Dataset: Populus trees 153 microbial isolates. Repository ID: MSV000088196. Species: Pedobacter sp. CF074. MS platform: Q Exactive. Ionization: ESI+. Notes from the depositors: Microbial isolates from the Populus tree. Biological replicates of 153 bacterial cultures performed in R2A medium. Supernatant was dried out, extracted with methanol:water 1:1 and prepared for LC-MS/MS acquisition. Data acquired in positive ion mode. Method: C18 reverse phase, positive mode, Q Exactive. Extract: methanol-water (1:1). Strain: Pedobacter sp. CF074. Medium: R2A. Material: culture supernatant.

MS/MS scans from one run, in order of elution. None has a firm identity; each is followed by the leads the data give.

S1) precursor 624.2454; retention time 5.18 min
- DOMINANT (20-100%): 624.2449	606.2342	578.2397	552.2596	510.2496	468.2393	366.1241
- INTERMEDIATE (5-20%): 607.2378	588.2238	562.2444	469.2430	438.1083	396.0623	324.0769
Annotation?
Mass differences fit H2O to 606.2342, 2 H2O to 588.2238, CH2O2 to 578.2397.

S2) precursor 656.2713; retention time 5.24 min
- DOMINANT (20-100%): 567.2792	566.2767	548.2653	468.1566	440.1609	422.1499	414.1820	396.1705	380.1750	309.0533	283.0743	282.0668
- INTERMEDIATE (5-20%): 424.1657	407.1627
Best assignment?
No confident match or formula.

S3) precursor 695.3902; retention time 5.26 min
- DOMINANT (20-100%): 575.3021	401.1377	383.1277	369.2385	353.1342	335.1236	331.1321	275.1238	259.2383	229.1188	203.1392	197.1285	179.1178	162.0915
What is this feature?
No confident match or formula.

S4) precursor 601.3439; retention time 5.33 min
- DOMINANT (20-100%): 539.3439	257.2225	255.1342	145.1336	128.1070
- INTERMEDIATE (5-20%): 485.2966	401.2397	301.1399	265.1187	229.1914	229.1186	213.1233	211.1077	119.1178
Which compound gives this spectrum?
Fragments with one fitting formula: 145.1336 C7H17N2O+, 128.1070 C7H14NO+, 119.1178 C5H15N2O+. Formula candidates: C28H49N4O10+ (97% of fragment height).

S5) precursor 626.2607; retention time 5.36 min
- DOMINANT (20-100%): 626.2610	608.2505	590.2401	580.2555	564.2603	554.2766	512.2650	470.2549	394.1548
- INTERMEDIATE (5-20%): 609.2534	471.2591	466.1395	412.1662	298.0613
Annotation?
Ion formula probably C34H36N5O7+.
Annotated peaks: 394.1548: C25H20N3O2+; 412.1662: C25H22N3O3+; 466.1395: C27H20N3O5+ (loss of C7H16N2O2); 470.2549: C28H32N5O2+ (loss of C6H4O5); 512.2650: C30H34N5O3+ (loss of C4H2O4); 554.2766: C32H36N5O4+ (loss of C2O3); 564.2603: C33H34N5O4+ (loss of CH2O3); 580.2555: C33H34N5O5+ (loss of CH2O2); 590.2401: C34H32N5O5+ (loss of 2 H2O); 608.2505: C34H34N5O6+ (loss of H2O); 626.2610: precursor

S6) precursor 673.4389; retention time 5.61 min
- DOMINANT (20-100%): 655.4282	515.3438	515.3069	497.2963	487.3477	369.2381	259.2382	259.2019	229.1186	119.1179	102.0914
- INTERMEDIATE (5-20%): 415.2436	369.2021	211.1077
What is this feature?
Mass differences fit H2O to 655.4282. Formula candidates: C33H61N4O10+ (100% of fragment height). The first would be C33H60N4O10 as [M+H]+. Assuming C33H61N4O10+: peaks explained: 655.4282 C33H59N4O9+, 515.3438 C25H47N4O7+, 515.3069 C24H43N4O8+, 497.2963 C24H41N4O7+, 487.3477 C24H47N4O6+, 415.2436 C20H35N2O7+, 369.2381 C19H33N2O5+, 369.2021 C18H29N2O6+, 259.2382 C14H31N2O2+, 259.2019 C13H27N2O3+, 229.1186 C10H17N2O4+, 211.1077 C10H15N2O3+, 119.1179 C5H15N2O+, 102.0914 C5H12NO+.

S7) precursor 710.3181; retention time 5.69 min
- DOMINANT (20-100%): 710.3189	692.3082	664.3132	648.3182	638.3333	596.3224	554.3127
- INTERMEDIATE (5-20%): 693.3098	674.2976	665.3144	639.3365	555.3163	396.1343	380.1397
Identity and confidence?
Ion formula probably C39H44N5O8+.
Annotated peaks: 380.1397: C24H18N3O2+; 396.1343: C24H18N3O3+; 554.3127: C33H40N5O3+ (loss of C6H4O5); 596.3224: C35H42N5O4+ (loss of C4H2O4); 638.3333: C37H44N5O5+ (loss of C2O3); 648.3182: C38H42N5O5+ (loss of CH2O3); 664.3132: C38H42N5O6+ (loss of CH2O2); 674.2976: C39H40N5O6+ (loss of 2 H2O); 692.3082: C39H42N5O7+ (loss of H2O); 710.3189: precursor

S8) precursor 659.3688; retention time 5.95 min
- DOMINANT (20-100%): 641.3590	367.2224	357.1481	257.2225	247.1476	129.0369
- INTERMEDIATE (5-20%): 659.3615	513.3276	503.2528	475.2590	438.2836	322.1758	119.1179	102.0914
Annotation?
Mass differences fit H2O to 641.3590. Fragments with one fitting formula: 119.1179 C5H15N2O+, 102.0914 C5H12NO+.

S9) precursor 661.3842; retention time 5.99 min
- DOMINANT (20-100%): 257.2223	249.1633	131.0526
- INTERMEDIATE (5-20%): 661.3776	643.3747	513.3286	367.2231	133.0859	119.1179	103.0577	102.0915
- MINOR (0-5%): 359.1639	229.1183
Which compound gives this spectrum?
Mass differences fit H2O to 643.3747. Fragments with one fitting formula: 133.0859 C6H13O3+, 119.1179 C5H15N2O+, 102.0915 C5H12NO+.

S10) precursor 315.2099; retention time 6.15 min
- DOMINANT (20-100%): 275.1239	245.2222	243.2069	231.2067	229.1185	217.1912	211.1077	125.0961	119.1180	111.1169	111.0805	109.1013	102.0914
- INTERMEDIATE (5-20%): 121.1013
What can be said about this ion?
Fragments with one fitting formula: 125.0961 C8H13O+, 121.1013 C9H13+, 119.1180 C5H15N2O+, 111.1169 C8H15+, 111.0805 C7H11O+, 109.1013 C8H13+, 102.0914 C5H12NO+. Formula candidates: C16H31N2O2S+ (79% of fragment height).

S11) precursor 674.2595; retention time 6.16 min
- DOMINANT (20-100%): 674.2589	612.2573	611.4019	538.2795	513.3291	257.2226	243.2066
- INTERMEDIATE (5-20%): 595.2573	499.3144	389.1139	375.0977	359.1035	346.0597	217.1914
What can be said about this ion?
Not annotated.

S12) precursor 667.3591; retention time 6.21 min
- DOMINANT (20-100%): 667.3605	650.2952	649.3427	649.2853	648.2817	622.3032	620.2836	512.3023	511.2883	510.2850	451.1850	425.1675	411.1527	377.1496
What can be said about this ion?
Formula candidates: C37H51N2O9+ (66% of fragment height).

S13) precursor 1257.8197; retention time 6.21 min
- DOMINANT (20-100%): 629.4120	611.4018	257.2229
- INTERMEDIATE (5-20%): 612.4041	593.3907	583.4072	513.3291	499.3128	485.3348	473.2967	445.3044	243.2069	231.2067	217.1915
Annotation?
Ion formula probably C62H113N8O18+. This ion alone may not settle the call. Some main peaks are unassigned, so the spectrum may be mixed.

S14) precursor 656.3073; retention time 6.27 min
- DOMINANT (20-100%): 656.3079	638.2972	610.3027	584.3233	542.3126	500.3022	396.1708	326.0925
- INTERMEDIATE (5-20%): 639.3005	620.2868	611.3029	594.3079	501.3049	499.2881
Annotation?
Mass differences fit H2O to 638.2972, 2 H2O to 620.2868, CH2O2 to 610.3027.

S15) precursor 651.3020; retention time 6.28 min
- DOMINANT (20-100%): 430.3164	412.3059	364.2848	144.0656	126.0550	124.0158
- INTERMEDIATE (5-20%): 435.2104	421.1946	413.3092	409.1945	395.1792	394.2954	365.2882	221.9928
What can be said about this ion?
Fragments with one fitting formula: 144.0656 C6H10NO3+, 126.0550 C6H8NO2+.

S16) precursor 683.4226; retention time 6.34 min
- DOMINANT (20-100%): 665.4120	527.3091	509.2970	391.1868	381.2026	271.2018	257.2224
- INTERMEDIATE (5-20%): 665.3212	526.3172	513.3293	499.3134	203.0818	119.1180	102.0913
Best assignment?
Mass differences fit H2O to 665.4120. Formula candidates: C34H59N4O10+ (83% of fragment height). The first would be C34H58N4O10 as [M+H]+. Assuming C34H59N4O10+: fragment formulas: 665.4120 C34H57N4O9+, 526.3172 C31H44NO6+, 513.3293 C25H45N4O7+, 509.2970 C25H41N4O7+, 499.3134 C24H43N4O7+, 391.1868 C20H27N2O6+, 381.2026 C19H29N2O6+, 271.2018 C14H27N2O3+, 257.2224 C14H29N2O2+, 203.0818 C11H11N2O2+, 119.1180 C5H15N2O+, 102.0913 C5H12NO+.

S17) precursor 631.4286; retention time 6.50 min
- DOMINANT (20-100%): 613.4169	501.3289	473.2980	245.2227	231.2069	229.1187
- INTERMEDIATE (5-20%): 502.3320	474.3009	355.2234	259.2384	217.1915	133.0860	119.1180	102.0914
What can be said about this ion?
Mass differences fit H2O to 613.4169. Fragments with one fitting formula: 133.0860 C6H13O3+, 119.1180 C5H15N2O+, 102.0914 C5H12NO+. Formula candidates: C31H59N4O9+ (92% of fragment height).

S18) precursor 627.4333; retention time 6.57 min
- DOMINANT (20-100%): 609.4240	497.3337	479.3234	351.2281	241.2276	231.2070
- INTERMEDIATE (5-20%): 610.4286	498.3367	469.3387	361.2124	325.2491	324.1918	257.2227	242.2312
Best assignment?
Mass differences fit H2O to 609.4240. Formula candidates: C32H59N4O8+ (87% of fragment height). The first would be C32H58N4O8 as [M+H]+. Assuming C32H59N4O8+: fragments: 609.4240 C32H57N4O7+, 497.3337 C25H45N4O6+, 479.3234 C25H43N4O5+, 469.3387 C24H45N4O5+, 351.2281 C19H31N2O4+, 325.2491 C18H33N2O3+, 324.1918 C16H26N3O4+, 257.2227 C14H29N2O2+, 241.2276 C14H29N2O+, 231.2070 C12H27N2O2+.

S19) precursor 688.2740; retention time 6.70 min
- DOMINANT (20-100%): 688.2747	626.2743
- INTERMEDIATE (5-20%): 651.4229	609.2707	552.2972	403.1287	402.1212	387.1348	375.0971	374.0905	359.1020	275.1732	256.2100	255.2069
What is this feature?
Unassigned.

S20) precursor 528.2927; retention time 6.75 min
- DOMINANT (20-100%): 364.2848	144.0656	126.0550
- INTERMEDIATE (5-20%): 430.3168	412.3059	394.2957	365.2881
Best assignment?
Fragments with one fitting formula: 144.0656 C6H10NO3+, 126.0550 C6H8NO2+.

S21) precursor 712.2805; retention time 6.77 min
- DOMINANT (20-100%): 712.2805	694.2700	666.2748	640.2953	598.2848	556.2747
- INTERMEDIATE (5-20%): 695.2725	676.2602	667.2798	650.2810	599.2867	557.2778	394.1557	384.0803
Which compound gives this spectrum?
Mass differences fit H2O to 694.2700, 2 H2O to 676.2602, CH2O2 to 666.2748.

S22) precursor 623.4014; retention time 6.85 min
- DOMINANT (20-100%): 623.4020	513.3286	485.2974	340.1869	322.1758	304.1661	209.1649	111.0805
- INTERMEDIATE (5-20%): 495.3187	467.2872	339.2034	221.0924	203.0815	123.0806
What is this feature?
Ion formula probably C32H55N4O8+.
Annotated peaks: 111.0805: C7H11O+; 123.0806: C8H11O+; 203.0815: C11H11N2O2+; 209.1649: C12H21N2O+; 221.0924: C11H13N2O3+; 304.1661: C16H22N3O3+; 322.1758: C16H24N3O4+; 339.2034: C16H27N4O4+; 340.1869: C16H26N3O5+; 467.2872: C23H39N4O6+ (loss of C9H16O2); 485.2974: C23H41N4O7+ (loss of C9H14O); 495.3187: C25H43N4O6+ (loss of C7H12O2); 513.3286: C25H45N4O7+ (loss of C7H10O); 623.4020: precursor

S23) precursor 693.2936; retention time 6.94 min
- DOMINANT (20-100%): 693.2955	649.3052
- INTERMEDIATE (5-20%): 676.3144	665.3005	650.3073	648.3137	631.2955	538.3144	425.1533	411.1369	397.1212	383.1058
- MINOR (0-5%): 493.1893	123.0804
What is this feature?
Mass differences fit CO to 665.3005, CO2 to 649.3052. Fragments with one fitting formula: 123.0804 C8H11O+.

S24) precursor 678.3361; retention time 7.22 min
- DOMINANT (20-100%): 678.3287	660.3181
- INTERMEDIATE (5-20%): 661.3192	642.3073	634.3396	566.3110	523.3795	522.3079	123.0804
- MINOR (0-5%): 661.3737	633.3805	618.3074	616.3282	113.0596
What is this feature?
Fragments with one fitting formula: 123.0804 C8H11O+, 113.0596 C6H9O2+.

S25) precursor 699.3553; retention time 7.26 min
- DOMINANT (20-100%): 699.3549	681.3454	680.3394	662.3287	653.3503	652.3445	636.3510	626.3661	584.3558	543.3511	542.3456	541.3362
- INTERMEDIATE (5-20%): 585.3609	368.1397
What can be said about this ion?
Mass differences fit H2O to 681.3454, CH2O2 to 653.3503. Formula candidates: C38H50F3N4O3S+ (100% of fragment height).

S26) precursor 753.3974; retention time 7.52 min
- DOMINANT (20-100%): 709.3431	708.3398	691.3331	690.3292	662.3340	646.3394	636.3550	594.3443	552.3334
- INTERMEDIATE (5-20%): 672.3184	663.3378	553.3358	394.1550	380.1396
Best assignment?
Mass differences fit C2H7N to 708.3398, C3H9NO2 to 662.3340.

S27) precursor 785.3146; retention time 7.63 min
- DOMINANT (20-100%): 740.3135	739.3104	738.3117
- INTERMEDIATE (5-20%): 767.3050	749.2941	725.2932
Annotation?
Mass differences fit H2O to 767.3050, CH2O2 to 739.3104.

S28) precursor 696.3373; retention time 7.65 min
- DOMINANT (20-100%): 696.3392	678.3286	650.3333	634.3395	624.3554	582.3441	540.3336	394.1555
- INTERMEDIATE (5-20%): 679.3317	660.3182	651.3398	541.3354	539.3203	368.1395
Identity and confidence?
Mass differences fit CH2O2 to 650.3333.

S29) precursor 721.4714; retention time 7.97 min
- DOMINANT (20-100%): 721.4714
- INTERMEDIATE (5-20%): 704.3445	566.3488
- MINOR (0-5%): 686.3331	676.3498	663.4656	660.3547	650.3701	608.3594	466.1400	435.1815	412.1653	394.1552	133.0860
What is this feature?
Ion formula C35H70NaO13+; adduct and structure open. This ion alone may not settle the call.
